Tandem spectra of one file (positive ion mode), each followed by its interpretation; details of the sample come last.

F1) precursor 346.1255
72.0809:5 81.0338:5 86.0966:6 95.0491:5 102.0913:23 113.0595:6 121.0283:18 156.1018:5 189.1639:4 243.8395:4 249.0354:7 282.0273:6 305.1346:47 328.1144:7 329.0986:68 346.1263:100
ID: Ion formula probably C16H21NNaO6+. RT 2.1 min.
Assigned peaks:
- 346.1263: C16H21NNaO6+ precursor
- 329.0986: C16H18NaO6+
- 328.1144: C16H19NNaO5+
- 189.1639: C14H21+
- 156.1018: C8H14NO2+
- 121.0283: C7H5O2+
- 113.0595: C6H9O2+
- 102.0913: C5H12NO+
- 95.0491: C6H7O+
- 86.0966: C5H12N+
- 81.0338: C5H5O+
- 72.0809: C4H10N+
Chance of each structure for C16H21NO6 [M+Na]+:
- COc1ccc(OC)c(CCC(N)(C(=O)O)C2CC2C(=O)O)c1 0.05
- COc1cc(CCC(N)(C(=O)O)C2CC2C(=O)O)cc(OC)c1 0.04
- COc1cccc(CCC(N)(C(=O)O)C2CC2C(=O)O)c1OC 0.03
- none of these 0.88

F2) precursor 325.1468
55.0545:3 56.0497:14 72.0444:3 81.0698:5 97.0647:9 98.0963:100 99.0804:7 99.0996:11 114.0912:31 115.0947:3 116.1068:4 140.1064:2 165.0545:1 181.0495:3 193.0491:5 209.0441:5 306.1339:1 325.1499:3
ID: Ion formula C16H22NO6+; adduct and structure open. The selected precursor is its M+1 isotope peak. RT 2.1 min.

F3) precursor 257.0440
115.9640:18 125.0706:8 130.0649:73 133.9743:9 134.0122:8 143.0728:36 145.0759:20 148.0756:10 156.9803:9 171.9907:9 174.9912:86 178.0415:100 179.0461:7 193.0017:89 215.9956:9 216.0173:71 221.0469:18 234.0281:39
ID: Fragments with one fitting formula: 125.0706 C6H9N2O+. RT 0.4 min.

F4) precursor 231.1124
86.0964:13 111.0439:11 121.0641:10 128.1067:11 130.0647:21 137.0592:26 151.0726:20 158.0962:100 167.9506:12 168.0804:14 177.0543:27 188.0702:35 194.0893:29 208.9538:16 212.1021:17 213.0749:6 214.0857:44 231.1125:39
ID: Tentatively Tetrahydroharman-3-carboxylic acid, CC1NC(C(=O)O)Cc2c1[nH]c1ccccc21 or a related isomer (C13H14N2O2, [M+H]+). RT 1.8 min.
Assigned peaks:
- 231.1125: C13H15N2O2+ precursor
- 214.0857: C13H12NO2+
- 188.0702: C11H10NO2+
- 168.0804: C12H10N+
- 158.0962: C11H12N+
- 137.0592: C8H9O2+
- 130.0647: C9H8N+
- 121.0641: C8H9O+
- 111.0439: C6H7O2+
Chance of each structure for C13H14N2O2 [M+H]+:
- Tetrahydroharman-3-carboxylic acid, CC1NC(C(=O)O)Cc2c1[nH]c1ccccc21 0.32
- none of these 0.68

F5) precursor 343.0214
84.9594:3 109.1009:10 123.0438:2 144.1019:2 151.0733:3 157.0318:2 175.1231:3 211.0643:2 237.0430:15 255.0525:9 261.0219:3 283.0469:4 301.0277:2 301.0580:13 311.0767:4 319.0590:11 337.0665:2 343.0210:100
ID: Fragments with one fitting formula: 123.0438 C7H7O2+, 109.1009 C8H13+. RT 1.6 min.

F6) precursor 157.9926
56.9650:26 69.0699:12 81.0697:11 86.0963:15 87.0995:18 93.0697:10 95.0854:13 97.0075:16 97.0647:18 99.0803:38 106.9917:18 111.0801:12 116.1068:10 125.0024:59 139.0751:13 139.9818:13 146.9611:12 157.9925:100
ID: Neutral losses: H2O to 139.9818. RT 2.3 min.

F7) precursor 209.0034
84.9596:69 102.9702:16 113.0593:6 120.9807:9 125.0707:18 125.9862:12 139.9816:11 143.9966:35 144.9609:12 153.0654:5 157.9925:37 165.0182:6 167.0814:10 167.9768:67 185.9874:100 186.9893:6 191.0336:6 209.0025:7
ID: Likely inorganic or metal-containing ion. RT 1.3 min.

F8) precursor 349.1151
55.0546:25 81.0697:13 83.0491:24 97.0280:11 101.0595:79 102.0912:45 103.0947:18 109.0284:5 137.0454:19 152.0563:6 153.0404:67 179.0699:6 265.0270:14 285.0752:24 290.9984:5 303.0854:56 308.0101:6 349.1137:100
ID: Ion formula probably C18H18N2NaO4+. Another ion of the same compound would help confirm this. RT 1.1 min.
Assigned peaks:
- 349.1137: C18H18N2NaO4+ precursor
- 303.0854: C17H14NNaO3+•
- 179.0699: C10H11O3+
- 109.0284: C6H5O2+
- 102.0912: C5H12NO+
- 101.0595: C5H9O2+
- 97.0280: C5H5O2+
- 83.0491: C5H7O+
- 81.0697: C6H9+
- 55.0546: C4H7+

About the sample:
Sample origin: Alternaria
Acquired on: Q Exactive
Material: fungal culture extract
Method: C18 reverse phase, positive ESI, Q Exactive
Extract: ethyl acetate
Time: 3 weeks
Data set: Chemical and Genetic Fungal Diversity
